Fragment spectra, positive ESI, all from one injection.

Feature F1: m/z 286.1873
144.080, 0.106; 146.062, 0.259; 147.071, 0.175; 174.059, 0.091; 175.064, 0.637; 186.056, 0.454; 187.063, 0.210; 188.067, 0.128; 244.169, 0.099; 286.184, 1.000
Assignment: Probably not a sample metabolite as such: calcium adduct ion, CaC17H28N+. A better scan would help confirm this. Estimated probability 0.69. Observed at 368 s.

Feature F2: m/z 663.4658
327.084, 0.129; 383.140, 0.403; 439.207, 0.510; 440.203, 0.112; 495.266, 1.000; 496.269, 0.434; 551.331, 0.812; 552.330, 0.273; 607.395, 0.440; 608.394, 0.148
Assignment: Assigned ions: 607.395 C38H56O4P+, 551.331 C34H48O4P+, 495.266 C30H40O4P+, 439.207 C26H32O4P+. [M+H]+ of C42H63O4P, probably Tris(2,4-di-tert-butylphenyl)phosphate, CC(C)(C)c1ccc(OP(=O)(Oc2ccc(C(C)(C)C)cc2C(C)(C)C)Oc2ccc(C(C)(C)C)cc2C(C)(C)C)c(C(C)(C)C)c1. Estimated probability 0.82. Observed at 391 s.
Structure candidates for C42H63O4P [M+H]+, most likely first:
  82% Tris(2,4-di-tert-butylphenyl)phosphate, CC(C)(C)c1ccc(OP(=O)(Oc2ccc(C(C)(C)C)cc2C(C)(C)C)Oc2ccc(C(C)(C)C)cc2C(C)(C)C)c(C(C)(C)C)c1
  18% none of these

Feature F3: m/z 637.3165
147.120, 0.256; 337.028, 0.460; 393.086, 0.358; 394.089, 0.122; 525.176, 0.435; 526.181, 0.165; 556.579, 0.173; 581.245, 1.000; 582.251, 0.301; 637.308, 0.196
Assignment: Fragment formulas: 581.245 C29H43O8P2+, 525.176 C25H35O8P2+, 393.086 C15H23O8P2+. Best ion formula, uncertain: C33H51O8P2+. Estimated probability 0.58. Observed at 368 s.
Structure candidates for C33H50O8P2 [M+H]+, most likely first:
  47% CC(C)(C)c1ccc(OP2(=O)OCC3(CO2)COP(=O)(Oc2ccc(C(C)(C)C)cc2C(C)(C)C)OC3)c(C(C)(C)C)c1
  53% none of these

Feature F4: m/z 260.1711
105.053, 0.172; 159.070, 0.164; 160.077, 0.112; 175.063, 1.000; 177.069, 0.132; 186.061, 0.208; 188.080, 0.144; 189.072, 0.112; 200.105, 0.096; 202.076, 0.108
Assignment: Probably not a sample metabolite as such: calcium adduct ion, CaC15H26N+. A better scan would help confirm this. Estimated probability 0.69. Observed at 433 s.

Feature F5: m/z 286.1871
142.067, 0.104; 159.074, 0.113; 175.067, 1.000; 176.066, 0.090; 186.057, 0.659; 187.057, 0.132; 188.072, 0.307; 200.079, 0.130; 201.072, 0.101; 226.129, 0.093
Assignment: Probably not a sample metabolite as such: calcium adduct ion, CaC17H28N+. A better scan would help confirm this. Estimated probability 0.68. Observed at 370 s.

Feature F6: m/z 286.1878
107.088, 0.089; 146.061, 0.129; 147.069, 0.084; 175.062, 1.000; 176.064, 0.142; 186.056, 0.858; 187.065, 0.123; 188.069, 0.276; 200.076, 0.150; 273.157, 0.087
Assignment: Probably not a sample metabolite as such: calcium adduct ion, CaC17H28N+. A better scan would help confirm this. Estimated probability 0.71. Observed at 359 s.

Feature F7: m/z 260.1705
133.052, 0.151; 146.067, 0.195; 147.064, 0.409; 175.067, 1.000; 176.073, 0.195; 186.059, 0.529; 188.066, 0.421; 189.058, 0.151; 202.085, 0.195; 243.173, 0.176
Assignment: Probably not a sample metabolite as such: calcium adduct ion, CaC15H26N+. A better scan would help confirm this. Estimated probability 0.51. Observed at 440 s.

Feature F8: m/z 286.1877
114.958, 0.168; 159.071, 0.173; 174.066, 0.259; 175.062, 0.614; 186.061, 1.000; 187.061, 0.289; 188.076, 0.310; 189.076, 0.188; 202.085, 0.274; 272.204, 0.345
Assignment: Probably not a sample metabolite as such: calcium adduct ion, CaC17H28N+. A better scan would help confirm this. Estimated probability 0.62. Observed at 376 s.

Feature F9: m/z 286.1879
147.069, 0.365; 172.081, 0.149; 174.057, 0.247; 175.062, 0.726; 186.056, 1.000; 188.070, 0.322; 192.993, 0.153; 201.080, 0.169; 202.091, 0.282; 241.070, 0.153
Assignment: Probably not a sample metabolite as such: calcium adduct ion, CaC17H28N+. Estimated probability 0.73. Observed at 357 s.

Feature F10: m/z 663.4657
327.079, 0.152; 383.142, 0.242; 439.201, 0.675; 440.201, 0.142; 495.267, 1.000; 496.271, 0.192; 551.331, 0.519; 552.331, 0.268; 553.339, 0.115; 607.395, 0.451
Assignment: Assigned ions: 607.395 C38H56O4P+, 553.339 C34H50O4P+, 551.331 C34H48O4P+, 495.267 C30H40O4P+, 439.201 C26H32O4P+, 383.142 C22H24O4P+. [M+H]+ of C42H63O4P, probably Tris(2,4-di-tert-butylphenyl)phosphate, CC(C)(C)c1ccc(OP(=O)(Oc2ccc(C(C)(C)C)cc2C(C)(C)C)Oc2ccc(C(C)(C)C)cc2C(C)(C)C)c(C(C)(C)C)c1. Estimated probability 0.82. Observed at 383 s.
Structure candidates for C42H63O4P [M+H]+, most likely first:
  82% Tris(2,4-di-tert-butylphenyl)phosphate, CC(C)(C)c1ccc(OP(=O)(Oc2ccc(C(C)(C)C)cc2C(C)(C)C)Oc2ccc(C(C)(C)C)cc2C(C)(C)C)c(C(C)(C)C)c1
  18% none of these

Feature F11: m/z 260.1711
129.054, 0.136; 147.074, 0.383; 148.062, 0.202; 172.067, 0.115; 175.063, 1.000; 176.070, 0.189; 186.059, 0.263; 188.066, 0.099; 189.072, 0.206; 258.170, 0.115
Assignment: Probably not a sample metabolite as such: calcium adduct ion, CaC15H26N+. A better scan would help confirm this. Estimated probability 0.69. Observed at 438 s.

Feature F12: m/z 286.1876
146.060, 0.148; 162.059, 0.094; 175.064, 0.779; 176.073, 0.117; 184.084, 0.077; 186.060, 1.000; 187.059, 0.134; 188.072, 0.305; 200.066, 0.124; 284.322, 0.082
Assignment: Probably not a sample metabolite as such: calcium adduct ion, CaC17H28N+. A better scan would help confirm this. Estimated probability 0.62. Observed at 434 s.

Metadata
Organism: Pseudomonas aeruginosa
Instrument: microTOF LC
Extract: ethyl acetate/methanol
Genotype: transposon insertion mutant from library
Strain: PA14
Data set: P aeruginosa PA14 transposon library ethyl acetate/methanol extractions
